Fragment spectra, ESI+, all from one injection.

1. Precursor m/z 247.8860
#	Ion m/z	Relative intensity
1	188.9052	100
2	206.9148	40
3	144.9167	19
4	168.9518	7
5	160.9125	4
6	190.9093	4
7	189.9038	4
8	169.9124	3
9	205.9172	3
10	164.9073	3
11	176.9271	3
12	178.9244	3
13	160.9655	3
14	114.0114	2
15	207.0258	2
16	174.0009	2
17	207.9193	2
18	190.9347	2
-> Likely inorganic or metal-containing ion. (p = 0.80). Eluted at 536 s.

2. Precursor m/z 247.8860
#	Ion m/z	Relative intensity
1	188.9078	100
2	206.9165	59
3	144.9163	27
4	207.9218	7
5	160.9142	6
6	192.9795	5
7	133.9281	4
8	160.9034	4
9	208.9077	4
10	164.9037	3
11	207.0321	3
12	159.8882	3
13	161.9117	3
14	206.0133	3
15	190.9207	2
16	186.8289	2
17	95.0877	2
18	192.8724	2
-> Likely inorganic or metal-containing ion. (p = 0.80). Eluted at 536 s.

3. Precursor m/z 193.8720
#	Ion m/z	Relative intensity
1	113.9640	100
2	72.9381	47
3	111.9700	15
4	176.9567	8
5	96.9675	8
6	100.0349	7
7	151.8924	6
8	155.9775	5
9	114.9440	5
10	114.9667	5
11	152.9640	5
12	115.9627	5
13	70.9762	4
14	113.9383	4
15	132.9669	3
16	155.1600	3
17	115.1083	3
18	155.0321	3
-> Likely inorganic or metal-containing ion. (p = 0.65). Eluted at 536 s.

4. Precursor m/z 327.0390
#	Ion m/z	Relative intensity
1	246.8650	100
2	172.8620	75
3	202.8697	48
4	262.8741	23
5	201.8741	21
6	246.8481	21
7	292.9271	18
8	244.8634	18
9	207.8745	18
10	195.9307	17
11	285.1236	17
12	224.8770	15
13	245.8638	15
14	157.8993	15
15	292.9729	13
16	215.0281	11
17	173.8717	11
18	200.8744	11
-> Likely inorganic or metal-containing ion. (p = 0.65). Eluted at 537 s.

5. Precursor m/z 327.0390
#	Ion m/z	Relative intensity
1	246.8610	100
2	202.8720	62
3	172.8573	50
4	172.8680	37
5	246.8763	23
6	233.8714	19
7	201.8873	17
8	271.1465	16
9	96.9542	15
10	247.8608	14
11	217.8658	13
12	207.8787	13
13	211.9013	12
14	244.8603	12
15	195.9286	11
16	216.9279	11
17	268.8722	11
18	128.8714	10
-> Likely inorganic or metal-containing ion. (p = 0.65). Eluted at 537 s.

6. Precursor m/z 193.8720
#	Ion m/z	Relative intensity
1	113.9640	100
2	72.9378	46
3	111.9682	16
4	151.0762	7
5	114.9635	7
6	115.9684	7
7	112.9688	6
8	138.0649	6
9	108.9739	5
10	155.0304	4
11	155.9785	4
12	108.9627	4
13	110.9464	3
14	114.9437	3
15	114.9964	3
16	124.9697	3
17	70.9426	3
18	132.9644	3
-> Likely inorganic or metal-containing ion. (p = 0.65). Eluted at 537 s.

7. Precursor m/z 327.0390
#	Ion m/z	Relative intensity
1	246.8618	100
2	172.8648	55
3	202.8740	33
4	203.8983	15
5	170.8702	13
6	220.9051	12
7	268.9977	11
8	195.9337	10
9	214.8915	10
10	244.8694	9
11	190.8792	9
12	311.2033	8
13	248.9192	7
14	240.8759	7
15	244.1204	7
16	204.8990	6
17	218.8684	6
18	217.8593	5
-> Likely inorganic or metal-containing ion. (p = 0.65). Eluted at 537 s.

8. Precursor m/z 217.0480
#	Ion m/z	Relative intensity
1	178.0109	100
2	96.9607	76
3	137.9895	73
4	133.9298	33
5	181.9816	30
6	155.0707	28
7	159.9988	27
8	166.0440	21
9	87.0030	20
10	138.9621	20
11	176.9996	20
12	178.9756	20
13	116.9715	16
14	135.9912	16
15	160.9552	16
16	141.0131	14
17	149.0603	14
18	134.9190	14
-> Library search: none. Formula: undetermined. Eluted at 539 s.

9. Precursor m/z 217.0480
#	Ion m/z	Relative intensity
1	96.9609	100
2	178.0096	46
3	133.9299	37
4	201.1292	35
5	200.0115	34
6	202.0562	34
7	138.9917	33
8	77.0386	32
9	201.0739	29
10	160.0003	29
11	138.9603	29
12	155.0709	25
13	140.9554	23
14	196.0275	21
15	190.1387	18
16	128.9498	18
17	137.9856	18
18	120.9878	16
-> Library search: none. Formula: undetermined. Small ions: 77.0386 C6H5+. Eluted at 539 s.

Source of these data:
Source: Lecanicillium psalliotae
MS platform: Xevo TQ MS
Sample: strain: H35; medium: oats
Project: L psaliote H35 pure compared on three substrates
